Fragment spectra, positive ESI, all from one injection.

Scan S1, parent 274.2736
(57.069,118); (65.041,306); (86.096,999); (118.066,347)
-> Ion C16H36NO2+, likely [M+H]+ of C16H35NO2; structure open. RT 797 s.

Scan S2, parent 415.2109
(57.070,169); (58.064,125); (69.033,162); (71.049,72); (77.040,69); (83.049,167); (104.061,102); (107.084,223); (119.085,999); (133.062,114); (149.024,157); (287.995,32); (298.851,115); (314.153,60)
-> Main product ions: 119.085 C9H11+, 83.049 C5H7O+, 69.033 C4H5O+, 57.070 C4H9+. Ion formula probably C24H31O6+. RT 797 s.
Chance of each structure: Schizandrin, COc1cc2c(c(OC)c1OC)-c1c(cc(OC)c(OC)c1OC)CC(C)(O)C(C)C2 as [M+H-H2O]+ (0.30) | Dimethyldibenzylidene sorbitol, Cc1ccc(C2OC3COC(c4ccc(C)c(C)c4)OC3C(C(O)CO)O2)cc1C as [M+H]+ (0.06) | CCc1ccc(C2OC3COC(c4ccc(CC)cc4)OC3C(C(O)CO)O2)cc1 as [M+H]+ (0.04) | something else (0.60)

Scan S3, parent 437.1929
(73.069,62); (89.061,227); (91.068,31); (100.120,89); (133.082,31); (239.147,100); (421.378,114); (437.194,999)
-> Ion formula probably C24H30NaO6+. A better scan would help confirm this. RT 797 s.

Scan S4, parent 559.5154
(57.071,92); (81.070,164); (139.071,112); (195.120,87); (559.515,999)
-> Ion formula probably C34H68N2NaO2+. This ion alone may not settle the call. RT 798 s.

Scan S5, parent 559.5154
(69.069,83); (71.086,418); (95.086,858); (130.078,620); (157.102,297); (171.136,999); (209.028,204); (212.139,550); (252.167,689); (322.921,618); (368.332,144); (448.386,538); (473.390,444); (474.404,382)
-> Ion formula probably C34H68N2NaO2+. This ion alone may not settle the call. Much of the strong signal is not assigned to this ion. RT 798 s.

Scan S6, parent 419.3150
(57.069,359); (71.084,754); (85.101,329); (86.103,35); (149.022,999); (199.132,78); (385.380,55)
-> Composition C26H43O4+; not identified further. A better scan would help confirm this. RT 799 s.

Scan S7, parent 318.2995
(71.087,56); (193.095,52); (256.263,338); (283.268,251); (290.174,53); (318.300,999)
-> Composition C18H40NO3+; not identified further. RT 799 s.

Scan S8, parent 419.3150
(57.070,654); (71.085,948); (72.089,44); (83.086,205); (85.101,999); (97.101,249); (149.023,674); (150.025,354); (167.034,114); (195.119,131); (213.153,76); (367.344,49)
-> Tentative formulas, best first: C26H43O4+ (75% of fragment height). Assuming C26H43O4+: main product ions: 85.101 C6H13+, 71.085 C5H11+. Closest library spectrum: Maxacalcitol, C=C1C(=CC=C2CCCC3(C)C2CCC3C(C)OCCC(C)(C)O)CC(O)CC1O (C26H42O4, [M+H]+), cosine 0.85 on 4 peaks; too weak to name it. RT 800 s.

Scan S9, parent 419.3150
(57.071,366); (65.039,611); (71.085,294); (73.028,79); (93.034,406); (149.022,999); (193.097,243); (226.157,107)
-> Assigned ions: 93.034 C6H5O+, 73.028 C3H5O2+, 71.085 C5H11+, 65.039 C5H5+, 57.071 C4H9+. Tentatively Diisononyl phthalate, CC(C)CCCCCCOC(=O)c1ccccc1C(=O)OCCCCCCC(C)C or a related isomer (C26H42O4, [M+H]+). Likely class: Benzene and substituted derivatives. RT 800 s.
Chance of each structure for C26H42O4 [M+H]+: Diisononyl phthalate, CC(C)CCCCCCOC(=O)c1ccccc1C(=O)OCCCCCCC(C)C (0.58) | CC(C)CCCCCCCOC(=O)c1ccccc1C(=O)OCCCCCC(C)C (0.06) | Dinonyl phthalate, CCCCCCCCCOC(=O)c1ccccc1C(=O)OCCCCCCCCC (0.05) | Bis(3,5,5-trimethylhexyl) phthalate, CC(CCOC(=O)c1ccccc1C(=O)OCCC(C)CC(C)(C)C)CC(C)(C)C (0.05) | CC(C)CCCCCCCCOC(=O)c1ccccc1C(=O)OCCCCC(C)C (0.04) | something else (0.22)

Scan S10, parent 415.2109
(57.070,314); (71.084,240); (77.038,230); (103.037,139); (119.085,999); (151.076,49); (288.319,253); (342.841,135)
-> By mass alone: 119.085 C9H11+, 77.038 C6H5+, 57.070 C4H9+. RT 801 s.

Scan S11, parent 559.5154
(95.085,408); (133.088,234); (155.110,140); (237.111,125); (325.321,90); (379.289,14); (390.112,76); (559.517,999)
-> Ion C34H68N2NaO2+, likely [M+Na]+ of C34H68N2O2; structure open. This ion alone may not settle the call. RT 802 s.

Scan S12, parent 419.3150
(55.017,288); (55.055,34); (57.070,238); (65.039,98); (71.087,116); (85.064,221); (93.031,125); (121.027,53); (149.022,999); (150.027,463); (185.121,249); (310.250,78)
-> Composition C26H43O4+; not identified further. A better scan would help confirm this. RT 803 s.

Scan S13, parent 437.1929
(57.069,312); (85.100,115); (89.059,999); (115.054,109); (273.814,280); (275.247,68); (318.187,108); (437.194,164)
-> Ion formula probably C24H30NaO6+. A better scan would help confirm this. RT 803 s.

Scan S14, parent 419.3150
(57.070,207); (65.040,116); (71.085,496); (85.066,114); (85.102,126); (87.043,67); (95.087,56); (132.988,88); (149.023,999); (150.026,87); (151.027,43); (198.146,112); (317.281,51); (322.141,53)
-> Tentative formulas, best first: C26H43O4+ (50% of fragment height). Assuming C26H43O4+: fragment formulas: 149.023 C8H5O3+, 85.102 C6H13+, 71.085 C5H11+, 57.070 C4H9+. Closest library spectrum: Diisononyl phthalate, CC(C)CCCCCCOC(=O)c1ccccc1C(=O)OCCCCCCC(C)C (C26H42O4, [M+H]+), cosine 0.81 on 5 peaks; too weak to name it. RT 804 s.

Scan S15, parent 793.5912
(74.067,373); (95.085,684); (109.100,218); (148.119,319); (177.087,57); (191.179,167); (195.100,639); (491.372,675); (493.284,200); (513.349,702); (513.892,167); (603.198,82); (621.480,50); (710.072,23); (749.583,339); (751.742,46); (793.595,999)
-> By mass alone: 109.100 C8H13+, 95.085 C7H11+. RT 805 s.

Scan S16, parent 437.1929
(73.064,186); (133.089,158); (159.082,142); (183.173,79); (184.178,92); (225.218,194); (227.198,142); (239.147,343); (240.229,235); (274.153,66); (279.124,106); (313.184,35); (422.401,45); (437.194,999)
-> Ion formula probably C24H30NaO6+. A better scan would help confirm this. RT 805 s.

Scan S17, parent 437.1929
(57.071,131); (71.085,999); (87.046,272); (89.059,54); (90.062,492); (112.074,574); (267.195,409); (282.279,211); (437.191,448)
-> Ion formula probably C24H30NaO6+. A better scan would help confirm this. RT 805 s.

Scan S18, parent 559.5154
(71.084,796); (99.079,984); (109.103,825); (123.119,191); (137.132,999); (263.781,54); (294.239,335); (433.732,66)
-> Ion formula probably C34H68N2NaO2+. This ion alone may not settle the call. RT 806 s.

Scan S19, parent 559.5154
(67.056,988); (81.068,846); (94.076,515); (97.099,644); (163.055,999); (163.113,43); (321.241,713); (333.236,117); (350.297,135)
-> Ion formula probably C34H68N2NaO2+. This ion alone may not settle the call. RT 806 s.

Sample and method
MS platform: 6545 Q-TOF LC/MS
This injection: method: Agilent 6545 Q-TOF LC/MS; run type: blank
Title: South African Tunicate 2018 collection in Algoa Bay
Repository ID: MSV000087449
